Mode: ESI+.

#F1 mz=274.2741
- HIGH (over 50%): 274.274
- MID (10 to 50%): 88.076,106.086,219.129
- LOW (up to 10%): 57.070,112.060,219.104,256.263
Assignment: Tentatively Lauryldiethanolamine, CCCCCCCCCCCCN(CCO)CCO or a related isomer (C16H35NO2, [M+H]+). (p = 0.61). Eluted at 8.4 min.
Peak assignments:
- 57.070 C4H9+
- 88.076 C4H10NO+
- 106.086 C4H12NO2+
- 274.274 C16H36NO2+ (precursor)
Ranked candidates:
- Lauryldiethanolamine, CCCCCCCCCCCCN(CCO)CCO as [M+H]+ 0.61
- Palmitic acid, CCCCCCCCCCCCCCCC(=O)O as [M+NH4]+ 0.25
- none of these 0.14

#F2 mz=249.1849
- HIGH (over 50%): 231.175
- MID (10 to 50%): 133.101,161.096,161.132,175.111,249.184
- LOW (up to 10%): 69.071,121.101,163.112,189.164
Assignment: Ion C16H25O2+, likely [M+H]+ of C16H24O2; structure open. (p = 0.80). Eluted at 8.5 min.
Peak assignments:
- 69.071 C5H9+
- 121.101 C9H13+
- 133.101 C10H13+
- 161.096 C11H13O+ (loss of C5H12O)
- 161.132 C12H17+ (loss of C4H8O2)
- 163.112 C11H15O+ (loss of C5H10O)
- 175.111 C12H15O+ (loss of C4H10O)
- 189.164 C14H21+ (loss of C2H4O2)
- 231.175 C16H23O+ (loss of H2O)
- 249.184 C16H25O2+ (precursor)

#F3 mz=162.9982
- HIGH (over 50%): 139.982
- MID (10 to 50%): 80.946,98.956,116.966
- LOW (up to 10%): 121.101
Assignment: Reads as inorganic or metal-containing ion. (p = 0.80). Eluted at 8.5 min.

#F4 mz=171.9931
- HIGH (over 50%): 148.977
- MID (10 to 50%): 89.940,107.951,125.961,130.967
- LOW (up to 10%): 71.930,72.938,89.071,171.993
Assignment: Reads as inorganic or metal-containing ion. (p = 0.80). Eluted at 8.5 min.

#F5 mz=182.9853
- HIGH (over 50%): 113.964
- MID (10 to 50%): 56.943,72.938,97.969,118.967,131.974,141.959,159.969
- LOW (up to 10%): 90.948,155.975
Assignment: Reads as inorganic or metal-containing ion. (p = 0.80). Eluted at 8.5 min.

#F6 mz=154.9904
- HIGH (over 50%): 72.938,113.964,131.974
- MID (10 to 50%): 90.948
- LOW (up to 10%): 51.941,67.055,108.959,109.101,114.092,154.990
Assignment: Reads as inorganic or metal-containing ion. (p = 0.80). Eluted at 8.5 min.

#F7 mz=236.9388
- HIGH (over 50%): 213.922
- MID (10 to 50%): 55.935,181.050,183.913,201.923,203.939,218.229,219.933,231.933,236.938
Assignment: Reads as inorganic or metal-containing ion. (p = 0.80). Eluted at 8.5 min.

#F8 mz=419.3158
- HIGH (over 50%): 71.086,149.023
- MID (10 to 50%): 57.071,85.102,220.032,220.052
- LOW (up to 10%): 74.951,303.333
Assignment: Ion C26H43O4+, likely [M+H]+ of C26H42O4; structure open. Class: Benzene and substituted derivatives. (p = 0.97). Eluted at 8.5 min.
Peak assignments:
- 57.071 C4H9+
- 71.086 C5H11+
- 85.102 C6H13+
- 149.023 C8H5O3+
Ranked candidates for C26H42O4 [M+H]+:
- Diisononyl phthalate, CC(C)CCCCCCOC(=O)c1ccccc1C(=O)OCCCCCCC(C)C 0.30
- Bis(3,5,5-trimethylhexyl) phthalate, CC(CCOC(=O)c1ccccc1C(=O)OCCC(C)CC(C)(C)C)CC(C)(C)C 0.05
- bis(2,4-dimethylheptyl) benzene-1,2-dicarboxylate, CCCC(C)CC(C)COC(=O)c1ccccc1C(=O)OCC(C)CC(C)CCC 0.03
- none of these 0.62

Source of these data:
Acquired on: Q Exactive HF
Sample: run type: blank
Project: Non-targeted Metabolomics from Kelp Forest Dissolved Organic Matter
